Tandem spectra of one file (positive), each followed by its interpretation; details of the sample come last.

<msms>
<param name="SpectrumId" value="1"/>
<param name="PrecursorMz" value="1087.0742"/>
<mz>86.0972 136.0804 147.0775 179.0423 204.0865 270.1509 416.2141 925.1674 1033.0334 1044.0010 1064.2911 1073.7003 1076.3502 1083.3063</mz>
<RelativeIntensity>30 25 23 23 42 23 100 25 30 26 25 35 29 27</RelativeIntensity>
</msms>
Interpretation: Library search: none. No confident formula. Mass differences fit 3 H2O to 1033.0334. Fragments with one fitting formula: 86.0972 C5H12N+. Often a marker: 86.0972 (leucine or isoleucine immonium); isomers are possible. Eluted at 226 s.

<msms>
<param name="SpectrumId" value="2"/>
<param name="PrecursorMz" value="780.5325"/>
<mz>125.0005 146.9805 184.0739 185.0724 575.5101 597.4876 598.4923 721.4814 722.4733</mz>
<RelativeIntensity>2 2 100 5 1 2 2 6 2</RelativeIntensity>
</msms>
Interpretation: Ion formula probably C42H80KNO7P+. This ion alone may not settle the call. Eluted at 321 s.

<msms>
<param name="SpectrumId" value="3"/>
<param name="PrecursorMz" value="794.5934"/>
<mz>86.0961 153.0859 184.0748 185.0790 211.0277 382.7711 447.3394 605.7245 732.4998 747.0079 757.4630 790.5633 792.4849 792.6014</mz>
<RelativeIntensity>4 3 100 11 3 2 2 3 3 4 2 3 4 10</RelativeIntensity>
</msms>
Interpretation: Ion formula probably C46H83NO7P+. The selected precursor is its M+2 isotope peak. Eluted at 343 s.

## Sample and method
Organism: Homo sapiens
Instrument: maXis
Preparation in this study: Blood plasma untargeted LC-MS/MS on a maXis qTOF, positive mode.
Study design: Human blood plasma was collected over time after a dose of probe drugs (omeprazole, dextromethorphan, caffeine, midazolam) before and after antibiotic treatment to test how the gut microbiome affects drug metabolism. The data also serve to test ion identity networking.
Sample: treatment: probe drugs (omeprazole, dextromethorphan, caffeine, midazolam); clinical group: before antibiotics; method: LC-MS/MS positive mode maXis; material: blood plasma; time: 005 min after dosing
Study: INN - Drug Metabolism Blood
MassIVE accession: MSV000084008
